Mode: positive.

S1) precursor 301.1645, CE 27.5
55.0187 36 C3H3O+
55.0551 44 C4H7+
57.0344 57 C3H5O+
67.0551 44 C5H7+
79.0549 51 C6H7+
81.0705 42 C6H9+
83.0498 23 C5H7O+
91.0548 29 C7H7+
93.0705 36 C7H9+
97.1018 24 C7H13+
107.0860 26 C8H11+
116.0471 36
125.0963 21 C8H13O+
129.0549 100 C6H9O3+
143.0704 25 C7H11O3+
157.0861 40 C8H13O3+
189.1124 25 C9H17O4+
301.1655 46 precursor
Interpretation: C15H25O6+; most likely C15H24O6 as [M+H]+. No structure assigned.
Structure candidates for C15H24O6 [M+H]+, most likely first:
bis(oxiran-2-ylmethyl) nonanedioate, O=C(CCCCCCCC(=O)OCC1CO1)OCC1CO1 (49%)
2-[[2,3-bis(oxiran-2-ylmethoxy)cyclohexyl]oxymethyl]oxirane, C1CC(OCC2CO2)C(OCC2CO2)C(OCC2CO2)C1 (5%)
none of these (46%)

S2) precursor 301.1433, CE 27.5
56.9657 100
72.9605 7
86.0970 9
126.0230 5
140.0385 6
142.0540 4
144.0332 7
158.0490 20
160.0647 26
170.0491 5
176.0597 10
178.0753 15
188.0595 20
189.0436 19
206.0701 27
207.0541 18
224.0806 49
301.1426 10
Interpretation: Likely calcium adduct ion: CaC12H25N2O4+.

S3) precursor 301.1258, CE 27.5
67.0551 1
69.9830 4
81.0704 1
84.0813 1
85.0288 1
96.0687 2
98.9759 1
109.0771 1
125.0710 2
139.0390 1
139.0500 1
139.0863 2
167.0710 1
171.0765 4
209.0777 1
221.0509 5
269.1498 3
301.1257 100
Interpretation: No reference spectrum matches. Formula: undetermined. By mass alone: 171.0765 C7H11N2O3+, 139.0863 C7H11N2O+, 139.0500 C6H7N2O2+, 125.0710 C6H9N2O+, 85.0288 C4H5O2+, 84.0813 C5H10N+, 81.0704 C6H9+. Often a marker: 84.0813 (lysine or pipecolate immonium); isomers are possible.

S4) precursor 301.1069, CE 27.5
67.0550 3
79.0549 5 C6H7+
95.0497 7 C6H7O+
103.0546 2
107.0496 5 C7H7O+
118.0418 5
123.0443 100 C7H7O2+
133.0649 63 C9H9O+
135.0441 16 C8H7O2+
149.0597 6 C9H9O2+
161.0598 44 C10H9O2+
165.0548 80 C9H9O3+
166.0579 3
179.0698 3
191.0703 12 C11H11O3+
Interpretation: Tentatively COc1cc2c(cc1C1COc3cc(O)ccc3C1)OCO2 (C17H16O5, [M+H]+).
Structure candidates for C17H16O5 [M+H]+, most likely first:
COc1cc2c(cc1C1COc3cc(O)ccc3C1)OCO2 (62%)
none of these (38%)

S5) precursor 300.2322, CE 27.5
79.0548 4 C6H7+
81.0705 3
91.0547 4 C7H7+
105.0703 54 C8H9+
136.1122 7 C9H14N+
147.0441 4
184.1124 4 C13H14N+
189.0546 3
216.0416 3
217.0503 5
226.1594 5 C16H20N+ loss of C4H10O
239.0677 3
255.1130 7
256.2060 100 C18H26N+ loss of C2H4O
257.2099 3
285.0740 7
286.0475 5
300.2321 60 precursor
Interpretation: Ion formula probably C20H30NO+.

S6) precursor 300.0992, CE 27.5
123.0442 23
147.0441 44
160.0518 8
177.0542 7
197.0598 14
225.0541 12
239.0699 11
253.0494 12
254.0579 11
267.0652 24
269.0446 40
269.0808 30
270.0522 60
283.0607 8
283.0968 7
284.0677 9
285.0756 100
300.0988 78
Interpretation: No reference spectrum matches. Formula: undetermined. Losses from the precursor: C2H6O to 254.0579. By mass alone: 123.0442 C7H7O2+.

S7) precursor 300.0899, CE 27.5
74.0067 14 C2H4NS+
86.0968 9 C5H12N+
88.0399 100 C3H6NO2+
107.0495 63 C7H7O+
120.0117 16 C3H6NO2S+
123.0266 8 C7H7S+
146.0363 31 C9H6O2+•
147.0440 7 C9H7O2+
149.0599 14 C9H9O2+
151.0212 19 C8H7OS+
163.0392 8 C9H7O3+
177.0545 13 C10H9O3+
178.0625 62 C10H10O3+•
179.0162 45 C9H7O2S+
189.0912 7 C12H13O2+
193.0322 7 C10H9O2S+
211.0424 73 C10H11O3S+ loss of C3H7NO2
283.1328 20
Interpretation: C13H18NO5S+; most likely C13H17NO5S as [M+H]+. No structure assigned.

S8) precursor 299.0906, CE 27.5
147.0441 12 C9H7O2+
185.0597 4 C12H9O2+
196.0522 4 C13H8O2+•
210.0675 11 C14H10O2+•
213.0544 4 C13H9O3+ loss of C4H6O2
221.0596 5 C15H9O2+ loss of C2H6O3
237.0544 10 C15H9O3+ loss of C2H6O2
238.0623 19 C15H10O3+•
241.0497 7 C14H9O4+ loss of C3H6O
249.0547 6 C16H9O3+ loss of CH6O2
255.0647 5 C15H11O4+ loss of C2H4O
265.0493 5 C16H9O4+ loss of CH6O
266.0573 20 C16H10O4+•
267.0650 9 C16H11O4+ loss of CH4O
269.0443 10 C15H9O5+ loss of C2H6
283.0599 20 C16H11O5+ loss of CH4
284.0677 25 C16H12O5+•
299.0912 100 precursor
Interpretation: C17H15O5+; most likely C17H14O5 as [M+H]+. No structure assigned.

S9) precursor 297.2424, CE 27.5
55.0550 20 C4H7+
67.0550 34 C5H7+
69.0706 18 C5H9+
71.0863 100 C5H11+
79.0548 24 C6H7+
81.0706 59 C6H9+
91.0547 26 C7H7+
93.0706 27 C7H9+
95.0860 43 C7H11+
99.0809 82 C6H11O+
105.0703 19 C8H9+
107.0859 18 C8H11+
147.1169 60 C11H15+
163.1481 17 C12H19+
251.1020 21
261.2213 17 C18H29O+ loss of 2 H2O
266.1265 30
279.2321 36 C18H31O2+ loss of H2O
Interpretation: Tentatively the lipid FA 18:2;O (C18H32O3, [M+H]+).

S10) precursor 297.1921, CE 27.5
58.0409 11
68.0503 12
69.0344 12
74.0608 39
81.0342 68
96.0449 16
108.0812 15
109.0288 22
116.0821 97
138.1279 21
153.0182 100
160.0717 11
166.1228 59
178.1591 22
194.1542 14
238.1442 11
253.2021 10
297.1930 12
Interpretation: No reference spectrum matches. Formula: undetermined. By mass alone: 166.1228 C10H16NO+, 138.1279 C9H16N+, 116.0821 C4H10N3O+, 108.0812 C7H10N+, 96.0449 C5H6NO+.

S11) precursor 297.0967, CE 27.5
69.0343 18 C4H5O+
81.0342 64 C5H5O+
97.0289 12 C5H5O2+
109.0288 19 C6H5O2+
121.0649 9 C8H9O+
123.0441 18 C7H7O2+
143.0340 13 C6H7O4+
146.0364 9
147.0443 15 C9H7O2+
153.0182 100 C7H5O4+
163.0865 24
177.0547 10 C10H9O3+
183.0654 46 C9H11O4+
192.0421 10
207.0650 33 C11H11O4+ loss of C3H6O3
222.0521 8
251.1033 7
266.1258 12
Interpretation: C14H17O7+; most likely C14H16O7 as [M+H]+. No structure assigned.

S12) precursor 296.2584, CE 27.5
55.0551 25 C4H7+
60.0452 22 C2H6NO+
67.0550 94 C5H7+
69.0707 22 C5H9+
79.0550 41 C6H7+
81.0705 65 C6H9+
82.0658 33 C5H8N+
86.0607 23 C4H8NO+
91.0548 25 C7H7+
93.0704 34 C7H9+
95.0861 41 C7H11+
107.0861 22 C8H11+
109.1018 22 C8H13+
121.1014 24 C9H13+
234.1037 26
250.0993 40
265.1222 81
278.2474 100 C18H32NO+ loss of H2O
Interpretation: Tentatively the lipid SPB 18:3;O2 (C18H33NO2, [M+H]+).

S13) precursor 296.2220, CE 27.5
55.0550 3 C4H7+
57.0707 8 C4H9+
67.0549 4 C5H7+
70.0659 10 C4H8N+
71.0862 10 C5H11+
80.0500 2 C5H6N+
81.0704 6 C6H9+
85.1016 5 C6H13+
95.0861 6 C7H11+
96.0813 12 C6H10N+
106.0657 4 C7H8N+
114.0914 3 C6H12NO+
124.0758 5 C7H10NO+
142.0862 44 C7H12NO2+
232.2062 2 C16H26N+ loss of CH2O2 + H2O
250.2168 30 C16H28NO+ loss of CH2O2
265.1217 5
296.2220 100 precursor
Interpretation: C17H30NO3+; most likely C17H29NO3 as [M+H]+. No structure assigned. Class: Carboxylic acids and derivatives.

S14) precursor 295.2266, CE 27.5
53.0393 31 C4H5+
55.0550 36 C4H7+
57.0708 22 C4H9+
67.0549 76 C5H7+
69.0707 50 C5H9+
79.0548 31 C6H7+
81.0341 100 C5H5O+
81.0706 72 C6H9+
93.0703 49 C7H9+
95.0496 44 C6H7O+
95.0861 21 C7H11+
105.0704 34 C8H9+
107.0860 31 C8H11+
109.1014 18 C8H13+
119.0857 25 C9H11+
147.1167 17 C11H15+
151.1117 80 C10H15O+
277.2163 91 C18H29O2+ loss of H2O
Interpretation: Tentatively the lipid FA 18:3;O (C18H30O3, [M+H]+).

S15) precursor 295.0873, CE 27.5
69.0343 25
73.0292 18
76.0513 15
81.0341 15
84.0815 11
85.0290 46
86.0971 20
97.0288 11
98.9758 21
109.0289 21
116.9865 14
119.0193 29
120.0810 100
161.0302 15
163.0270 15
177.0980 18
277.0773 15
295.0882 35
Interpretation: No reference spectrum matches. Formula: undetermined. Losses from the precursor: H2O to 277.0773. By mass alone: 120.0810 C8H10N+. Often a marker: 120.0810 (phenylalanine immonium); isomers are possible.

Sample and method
Source given for the study: Indigofera bungeana
MS platform: Q Exactive
Project: Reference metabolome of Indigofera bungeana, several tissues, redundant spectra removed
